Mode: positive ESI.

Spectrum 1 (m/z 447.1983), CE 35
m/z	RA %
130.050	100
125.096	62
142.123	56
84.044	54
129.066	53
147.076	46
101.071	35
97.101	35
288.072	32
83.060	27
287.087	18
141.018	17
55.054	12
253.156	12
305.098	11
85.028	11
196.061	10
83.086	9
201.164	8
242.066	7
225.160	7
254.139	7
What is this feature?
Ion formula probably C19H31N2O10+. Observed at 6.6 min.
Assigned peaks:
- 55.054 = C4H7+
- 83.060 = C4H7N2+
- 83.086 = C6H11+
- 84.044 = C4H6NO+
- 85.028 = C4H5O2+
- 97.101 = C7H13+
- 101.071 = C4H9N2O+
- 125.096 = C8H13O+
- 129.066 = C5H9N2O2+
- 130.050 = C5H8NO3+
- 141.018 = C6H5O4+
- 142.123 = C8H16NO+
- 147.076 = C5H11N2O3+
- 196.061 = C9H10NO4+
- 201.164 = C15H21+
- 225.160 = C12H21N2O2+
- 242.066 = C10H12NO6+
- 253.156 = C13H21N2O3+
- 254.139 = C13H20NO4+
- 287.087 = C11H15N2O7+
- 288.072 = C11H14NO8+
- 305.098 = C11H17N2O8+

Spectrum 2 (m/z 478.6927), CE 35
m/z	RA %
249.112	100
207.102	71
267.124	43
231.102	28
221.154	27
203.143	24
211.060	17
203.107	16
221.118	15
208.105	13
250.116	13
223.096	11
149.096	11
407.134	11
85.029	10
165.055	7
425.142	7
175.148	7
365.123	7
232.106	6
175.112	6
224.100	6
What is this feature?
Small ions: 149.096 C10H13O+, 85.029 C4H5O2+. Formula: undetermined. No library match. Observed at 6.7 min.

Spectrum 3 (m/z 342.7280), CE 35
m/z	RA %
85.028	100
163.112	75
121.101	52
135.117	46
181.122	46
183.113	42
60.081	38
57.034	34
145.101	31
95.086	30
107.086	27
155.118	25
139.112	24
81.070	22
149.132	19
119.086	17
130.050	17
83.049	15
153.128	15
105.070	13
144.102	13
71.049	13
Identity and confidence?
Small ions: 139.112 C9H15O+, 135.117 C10H15+, 130.050 C5H8NO3+, 121.101 C9H13+, 119.086 C9H11+, 107.086 C8H11+, 105.070 C8H9+, 95.086 C7H11+, 85.028 C4H5O2+, 83.049 C5H7O+, 81.070 C6H9+, 71.049 C4H7O+, 60.081 C3H10N+, 57.034 C3H5O+. Possible markers: 85.028 (the acylcarnitine marker). Formula: undetermined. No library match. Observed at 6.7 min.

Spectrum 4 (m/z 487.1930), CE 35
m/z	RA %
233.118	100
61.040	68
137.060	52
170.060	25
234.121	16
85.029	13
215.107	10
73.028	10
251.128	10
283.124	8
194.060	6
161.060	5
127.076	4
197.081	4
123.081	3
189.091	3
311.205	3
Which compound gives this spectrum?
Formula candidates: C21H31N2O11+ 0.86. If C21H31N2O11+: assigned ions: 251.128 C14H19O4+, 233.118 C14H17O3+, 215.107 C14H15O2+, 194.060 C13H8NO+, 170.060 C11H8NO+, 161.060 C10H9O2+, 137.060 C8H9O2+, 127.076 C7H11O2+, 85.029 C4H5O2+, 73.028 C3H5O2+. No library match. Observed at 6.7 min.

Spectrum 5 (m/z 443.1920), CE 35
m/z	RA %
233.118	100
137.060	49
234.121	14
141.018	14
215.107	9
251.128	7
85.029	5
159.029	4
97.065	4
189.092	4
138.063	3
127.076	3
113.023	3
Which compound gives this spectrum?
Ion formula probably C21H31O10+. The spectrum may be mixed. Observed at 6.7 min.
Assigned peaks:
- 85.029 = C4H5O2+
- 137.060 = C8H9O2+
- 141.018 = C6H5O4+
- 159.029 = C6H7O5+
- 215.107 = C14H15O2+
- 233.118 = C14H17O3+
- 251.128 = C14H19O4+

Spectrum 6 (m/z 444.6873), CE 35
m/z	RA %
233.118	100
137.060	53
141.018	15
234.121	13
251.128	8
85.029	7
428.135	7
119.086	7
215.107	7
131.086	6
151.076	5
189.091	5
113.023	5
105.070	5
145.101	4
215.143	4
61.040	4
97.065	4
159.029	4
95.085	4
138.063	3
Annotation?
Small ions: 151.076 C9H11O2+, 141.018 C6H5O4+, 137.060 C8H9O2+, 131.086 C10H11+, 119.086 C9H11+, 113.023 C5H5O3+, 85.029 C4H5O2+. Formula: undetermined. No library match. Observed at 6.7 min.

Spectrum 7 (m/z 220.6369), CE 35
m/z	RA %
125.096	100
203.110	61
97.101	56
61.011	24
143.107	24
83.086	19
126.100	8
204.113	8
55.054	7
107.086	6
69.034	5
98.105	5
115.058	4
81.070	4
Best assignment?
Formula: undetermined. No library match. Observed at 6.7 min.

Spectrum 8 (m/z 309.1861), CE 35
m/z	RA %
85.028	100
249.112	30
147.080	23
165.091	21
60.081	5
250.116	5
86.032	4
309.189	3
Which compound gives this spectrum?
Small ions: 165.091 C10H13O2+, 85.028 C4H5O2+, 60.081 C3H10N+. Possible markers: 85.028 (the acylcarnitine marker). Formula: undetermined. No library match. The spectrum may be mixed. Observed at 7.0 min.

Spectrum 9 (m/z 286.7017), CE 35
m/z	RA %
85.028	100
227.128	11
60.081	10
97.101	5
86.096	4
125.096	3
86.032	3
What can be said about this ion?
Small ions: 85.028 C4H5O2+, 60.081 C3H10N+. Possible markers: 85.028 (the acylcarnitine marker). Formula: undetermined. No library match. Observed at 7.0 min.

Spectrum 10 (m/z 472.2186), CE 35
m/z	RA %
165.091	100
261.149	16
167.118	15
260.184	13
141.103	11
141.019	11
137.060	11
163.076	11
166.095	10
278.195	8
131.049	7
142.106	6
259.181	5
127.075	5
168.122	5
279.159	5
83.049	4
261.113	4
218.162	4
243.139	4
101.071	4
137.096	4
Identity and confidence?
Small ions: 167.118 C9H15N2O+, 165.091 C10H13O2+, 141.103 C7H13N2O+, 141.019 C6H5O4+, 137.060 C8H9O2+, 127.075 C7H11O2+. Formula: undetermined. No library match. Observed at 7.0 min.

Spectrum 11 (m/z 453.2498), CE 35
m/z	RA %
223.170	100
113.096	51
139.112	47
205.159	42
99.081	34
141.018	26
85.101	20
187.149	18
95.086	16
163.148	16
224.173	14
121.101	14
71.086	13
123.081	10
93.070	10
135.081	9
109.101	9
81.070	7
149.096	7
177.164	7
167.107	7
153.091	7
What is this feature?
Small ions: 167.107 C10H15O2+, 163.148 C12H19+, 153.091 C9H13O2+, 149.096 C10H13O+, 141.018 C6H5O4+, 139.112 C9H15O+, 135.081 C9H11O+, 123.081 C8H11O+, 121.101 C9H13+, 113.096 C7H13O+, 109.101 C8H13+, 99.081 C6H11O+, 95.086 C7H11+, 93.070 C7H9+, 85.101 C6H13+, 81.070 C6H9+, 71.086 C5H11+. Formula candidates: C25H33N4O4+ 0.46; C24H37O8+ 0.19. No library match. Observed at 7.1 min.

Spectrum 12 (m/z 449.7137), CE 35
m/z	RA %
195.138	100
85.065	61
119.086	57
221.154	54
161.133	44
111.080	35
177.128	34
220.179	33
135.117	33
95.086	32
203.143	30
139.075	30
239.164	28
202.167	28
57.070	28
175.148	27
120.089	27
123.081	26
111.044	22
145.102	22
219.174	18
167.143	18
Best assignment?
Small ions: 167.143 C11H19O+, 161.133 C12H17+, 145.102 C11H13+, 139.075 C8H11O2+, 135.117 C10H15+, 123.081 C8H11O+, 119.086 C9H11+, 111.080 C7H11O+, 111.044 C6H7O2+, 95.086 C7H11+, 85.065 C5H9O+, 57.070 C4H9+. Formula: undetermined. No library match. Observed at 7.1 min.

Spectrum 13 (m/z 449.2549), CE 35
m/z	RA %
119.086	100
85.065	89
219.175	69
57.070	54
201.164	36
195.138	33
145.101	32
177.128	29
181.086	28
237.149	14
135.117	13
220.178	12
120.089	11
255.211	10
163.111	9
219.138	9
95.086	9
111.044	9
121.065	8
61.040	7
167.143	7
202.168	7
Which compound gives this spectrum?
Formula candidates: C26H33N4O3+ 0.64. The first would be C26H32N4O3 as [M+H]+. If C26H33N4O3+: fragments: 255.211 C19H27+, 237.149 C14H21O3+, 219.175 C15H23O+, 219.138 C14H19O2+, 201.164 C15H21+, 195.138 C12H19O2+, 181.086 C10H13O3+, 177.128 C12H17O+, 167.143 C11H19O+, 163.111 C11H15O+, 145.101 C11H13+, 135.117 C10H15+, 121.065 C8H9O+, 119.086 C9H11+, 111.044 C6H7O2+, 95.086 C7H11+, 85.065 C5H9O+, 57.070 C4H9+. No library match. The spectrum may be mixed. Observed at 7.2 min.

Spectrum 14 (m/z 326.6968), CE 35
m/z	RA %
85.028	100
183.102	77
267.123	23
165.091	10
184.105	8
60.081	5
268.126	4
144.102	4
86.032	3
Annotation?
Small ions: 85.028 C4H5O2+, 60.081 C3H10N+. Possible markers: 85.028 (the acylcarnitine marker). Formula: undetermined. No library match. Observed at 7.2 min.

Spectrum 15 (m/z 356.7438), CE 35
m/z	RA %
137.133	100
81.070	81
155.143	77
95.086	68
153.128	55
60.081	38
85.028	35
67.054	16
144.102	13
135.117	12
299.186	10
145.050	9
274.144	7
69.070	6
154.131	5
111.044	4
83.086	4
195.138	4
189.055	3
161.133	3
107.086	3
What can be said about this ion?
Small ions: 155.143 C10H19O+, 153.128 C10H17O+, 145.050 C6H9O4+, 144.102 C7H14NO2+, 137.133 C10H17+, 135.117 C10H15+, 95.086 C7H11+, 85.028 C4H5O2+, 81.070 C6H9+, 69.070 C5H9+, 67.054 C5H7+, 60.081 C3H10N+. Possible markers: 85.028 (the acylcarnitine marker). Formula: undetermined. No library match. Observed at 7.4 min.

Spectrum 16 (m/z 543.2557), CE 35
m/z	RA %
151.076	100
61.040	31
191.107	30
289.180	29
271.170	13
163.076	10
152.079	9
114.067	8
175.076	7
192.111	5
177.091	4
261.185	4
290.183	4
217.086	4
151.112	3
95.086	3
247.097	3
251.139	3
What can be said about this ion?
Formula candidates: C25H39N2O11+ 0.60. If C25H39N2O11+: fragments: 289.180 C18H25O3+, 271.170 C18H23O2+, 261.185 C17H25O2+, 191.107 C12H15O2+, 177.091 C11H13O2+, 175.076 C11H11O2+, 163.076 C10H11O2+, 151.076 C9H11O2+. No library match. Observed at 7.4 min.

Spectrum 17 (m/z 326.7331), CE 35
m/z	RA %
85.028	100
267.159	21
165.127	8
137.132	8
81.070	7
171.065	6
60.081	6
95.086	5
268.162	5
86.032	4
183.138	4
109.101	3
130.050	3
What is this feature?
Small ions: 95.086 C7H11+, 85.028 C4H5O2+, 81.070 C6H9+, 60.081 C3H10N+. Possible markers: 85.028 (the acylcarnitine marker). Formula: undetermined. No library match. Observed at 7.4 min.

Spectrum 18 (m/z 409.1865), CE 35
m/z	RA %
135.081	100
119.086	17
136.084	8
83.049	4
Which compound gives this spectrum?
Ion C21H29O8+, likely [M+H]+ of C21H28O8; structure open. Observed at 7.4 min.
Assigned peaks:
- 83.049 = C5H7O+
- 119.086 = C9H11+
- 135.081 = C9H11O+

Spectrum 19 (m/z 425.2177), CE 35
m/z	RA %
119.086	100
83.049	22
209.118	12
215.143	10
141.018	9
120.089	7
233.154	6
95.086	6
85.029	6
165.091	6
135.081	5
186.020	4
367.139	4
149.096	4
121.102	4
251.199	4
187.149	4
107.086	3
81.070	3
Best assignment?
Ion C22H33O8+, likely [M+H]+ of C22H32O8; structure open. Observed at 7.5 min.
Assigned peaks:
- 83.049 = C5H7O+
- 85.029 = C4H5O2+
- 95.086 = C7H11+
- 119.086 = C9H11+
- 135.081 = C9H11O+
- 141.018 = C6H5O4+
- 165.091 = C10H13O2+
- 209.118 = C12H17O3+
- 215.143 = C15H19O+
- 233.154 = C15H21O2+
- 367.139 = C18H23O8+ (loss of C4H10)

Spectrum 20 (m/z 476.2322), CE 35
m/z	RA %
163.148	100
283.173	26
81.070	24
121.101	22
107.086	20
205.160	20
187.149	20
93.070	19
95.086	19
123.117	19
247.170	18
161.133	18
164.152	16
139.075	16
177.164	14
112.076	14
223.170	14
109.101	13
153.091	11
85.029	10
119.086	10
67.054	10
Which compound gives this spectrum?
Formula candidates: C22H38NO8S+ 0.51. If C22H38NO8S+: fragment formulas: 283.173 C16H27O2S+, 247.170 C16H23O2+, 223.170 C14H23O2+, 205.160 C14H21O+, 187.149 C14H19+, 177.164 C13H21+, 163.148 C12H19+, 161.133 C12H17+, 153.091 C9H13O2+, 139.075 C8H11O2+, 123.117 C9H15+, 121.101 C9H13+, 119.086 C9H11+, 109.101 C8H13+, 107.086 C8H11+, 95.086 C7H11+, 93.070 C7H9+, 85.029 C4H5O2+, 81.070 C6H9+, 67.054 C5H7+. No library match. Observed at 7.5 min.

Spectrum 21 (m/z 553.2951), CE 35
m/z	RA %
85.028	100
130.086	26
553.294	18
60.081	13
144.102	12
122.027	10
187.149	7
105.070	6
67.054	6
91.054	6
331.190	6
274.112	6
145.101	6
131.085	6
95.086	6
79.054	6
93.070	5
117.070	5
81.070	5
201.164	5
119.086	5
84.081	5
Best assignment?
Formula candidates: C28H45N2O7S+ 0.80. If C28H45N2O7S+: main product ions: 331.190 C20H27O4+, 274.112 C12H20NO4S+, 201.164 C15H21+, 187.149 C14H19+, 145.101 C11H13+, 144.102 C7H14NO2+, 131.085 C10H11+, 130.086 C6H12NO2+, 122.027 C3H8NO2S+, 119.086 C9H11+, 117.070 C9H9+, 105.070 C8H9+, 95.086 C7H11+, 93.070 C7H9+, 91.054 C7H7+, 85.028 C4H5O2+, 84.081 C5H10N+, 81.070 C6H9+, 79.054 C6H7+, 67.054 C5H7+, 60.081 C3H10N+. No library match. Observed at 7.5 min.

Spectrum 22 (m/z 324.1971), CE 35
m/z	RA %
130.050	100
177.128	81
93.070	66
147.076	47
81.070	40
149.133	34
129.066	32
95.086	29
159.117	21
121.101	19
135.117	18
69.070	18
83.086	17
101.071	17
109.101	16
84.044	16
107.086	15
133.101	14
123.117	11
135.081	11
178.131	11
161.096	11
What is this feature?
Small ions: 159.117 C12H15+, 149.133 C11H17+, 147.076 C5H11N2O3+, 135.117 C10H15+, 135.081 C9H11O+, 133.101 C10H13+, 123.117 C9H15+, 121.101 C9H13+, 109.101 C8H13+, 107.086 C8H11+, 101.071 C4H9N2O+, 95.086 C7H11+, 93.070 C7H9+, 84.044 C4H6NO+, 83.086 C6H11+, 81.070 C6H9+, 69.070 C5H9+. Possible markers: 84.044 (glutamate or glutamine fragment). Formula: undetermined. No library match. Observed at 7.5 min.

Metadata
MS platform: Thermo Orbitrap Exploris 480
Run type: pooled QC
Sample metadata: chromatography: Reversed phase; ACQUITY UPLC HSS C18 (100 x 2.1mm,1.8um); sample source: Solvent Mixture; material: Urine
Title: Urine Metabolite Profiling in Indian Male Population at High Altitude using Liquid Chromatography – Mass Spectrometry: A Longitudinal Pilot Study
